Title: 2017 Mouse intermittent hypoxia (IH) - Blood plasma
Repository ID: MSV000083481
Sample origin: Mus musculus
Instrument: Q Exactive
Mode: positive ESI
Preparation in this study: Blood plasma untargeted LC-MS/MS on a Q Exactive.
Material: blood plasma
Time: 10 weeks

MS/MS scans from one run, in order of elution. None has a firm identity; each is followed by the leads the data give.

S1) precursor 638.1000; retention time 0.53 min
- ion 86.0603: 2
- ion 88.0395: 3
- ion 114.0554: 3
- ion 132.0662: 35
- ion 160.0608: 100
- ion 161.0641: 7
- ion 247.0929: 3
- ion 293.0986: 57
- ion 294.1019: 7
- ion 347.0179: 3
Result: Small ions: 160.0608 C6H10NO4+, 132.0662 C5H10NO3+.

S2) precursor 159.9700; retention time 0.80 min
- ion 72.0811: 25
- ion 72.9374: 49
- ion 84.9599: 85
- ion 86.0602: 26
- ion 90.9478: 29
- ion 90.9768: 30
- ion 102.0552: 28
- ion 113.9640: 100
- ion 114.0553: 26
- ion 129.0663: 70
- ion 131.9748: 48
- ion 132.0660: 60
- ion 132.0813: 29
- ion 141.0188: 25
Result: Best ion formula, uncertain: C4H2NO4S+. Some main peaks are unassigned, so the spectrum may be mixed.

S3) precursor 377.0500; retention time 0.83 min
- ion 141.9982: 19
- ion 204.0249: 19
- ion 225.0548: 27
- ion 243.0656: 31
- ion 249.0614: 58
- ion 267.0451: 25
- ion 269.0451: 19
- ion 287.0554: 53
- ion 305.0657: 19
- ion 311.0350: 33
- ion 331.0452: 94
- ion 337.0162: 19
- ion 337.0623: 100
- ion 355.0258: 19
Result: Losses from the precursor: CH2O2 to 331.0452.

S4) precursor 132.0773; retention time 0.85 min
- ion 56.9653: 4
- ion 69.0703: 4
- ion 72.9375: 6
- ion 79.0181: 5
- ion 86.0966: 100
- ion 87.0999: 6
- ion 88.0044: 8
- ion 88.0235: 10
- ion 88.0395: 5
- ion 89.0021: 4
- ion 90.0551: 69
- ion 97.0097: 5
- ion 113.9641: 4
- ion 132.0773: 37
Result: Composition C4H10N3O2+; not identified further.

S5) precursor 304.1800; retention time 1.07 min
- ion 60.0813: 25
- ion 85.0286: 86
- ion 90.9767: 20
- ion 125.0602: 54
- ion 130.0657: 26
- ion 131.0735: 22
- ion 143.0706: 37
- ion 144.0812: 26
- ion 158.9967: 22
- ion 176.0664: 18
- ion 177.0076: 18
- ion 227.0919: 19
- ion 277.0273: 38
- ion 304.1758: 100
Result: Small ions: 144.0812 C10H10N+, 130.0657 C9H8N+, 125.0602 C7H9O2+, 85.0286 C4H5O2+, 60.0813 C3H10N+. Possible markers: 130.0657 (indole methylene), 85.0286 (the acylcarnitine marker).

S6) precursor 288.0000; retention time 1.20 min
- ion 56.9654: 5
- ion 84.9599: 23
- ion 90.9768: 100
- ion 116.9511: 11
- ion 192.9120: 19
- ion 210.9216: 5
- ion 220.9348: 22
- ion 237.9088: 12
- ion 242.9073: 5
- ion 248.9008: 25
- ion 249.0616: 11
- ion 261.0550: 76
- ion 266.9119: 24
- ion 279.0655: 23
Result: Likely inorganic or metal-containing ion. Estimated probability 0.65.

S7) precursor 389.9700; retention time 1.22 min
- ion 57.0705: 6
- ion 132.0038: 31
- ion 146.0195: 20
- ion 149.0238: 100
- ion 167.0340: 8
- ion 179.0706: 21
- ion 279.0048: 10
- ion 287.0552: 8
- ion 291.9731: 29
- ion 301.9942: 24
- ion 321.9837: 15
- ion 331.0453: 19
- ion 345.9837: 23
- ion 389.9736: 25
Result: Small ions: 57.0705 C4H9+.

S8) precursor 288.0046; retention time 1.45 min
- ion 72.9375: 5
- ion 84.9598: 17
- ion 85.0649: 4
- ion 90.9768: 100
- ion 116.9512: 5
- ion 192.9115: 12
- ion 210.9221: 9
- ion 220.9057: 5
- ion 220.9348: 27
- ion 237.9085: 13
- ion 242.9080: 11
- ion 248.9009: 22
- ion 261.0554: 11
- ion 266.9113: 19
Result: Likely inorganic or metal-containing ion. Estimated probability 0.65.
